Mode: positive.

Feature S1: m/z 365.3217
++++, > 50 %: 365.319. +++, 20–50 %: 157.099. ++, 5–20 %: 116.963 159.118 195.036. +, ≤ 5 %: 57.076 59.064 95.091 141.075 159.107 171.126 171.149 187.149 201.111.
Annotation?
Ion formula probably C27H41+. This scan alone may not settle the call. RT = 5.3 min

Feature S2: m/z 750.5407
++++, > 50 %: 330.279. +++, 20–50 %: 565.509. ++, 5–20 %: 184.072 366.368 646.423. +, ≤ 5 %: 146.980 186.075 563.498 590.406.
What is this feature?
Ion formula probably C43H77NO7P+. RT = 5.5 min.
Annotated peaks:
330.279: C22H36NO+
184.072: C9H12O4+•
Possible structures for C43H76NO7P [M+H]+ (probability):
CCCCCC=CCC=CCC=CCC=CCCCC(=O)NCCOP(=O)(O)OCC(O)COCCCCCCCCC=CCC=CCCCCC, p=0.43
something else, p=0.57

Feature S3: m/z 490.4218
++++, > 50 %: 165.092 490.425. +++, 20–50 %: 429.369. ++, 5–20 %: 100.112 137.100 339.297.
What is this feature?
Formula candidates: C31H56NO3+, score 0.49. Small ions: 100.112 C6H14N+. RT = 5.6 min

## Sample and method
Source: Mus musculus
Treatment: control diet
Time: 36 weeks of age
Method: QTOF positive mode
Strain: BL6 (C57BL/6J)
Genotype: wild type
Material: sciatic nerve
Title: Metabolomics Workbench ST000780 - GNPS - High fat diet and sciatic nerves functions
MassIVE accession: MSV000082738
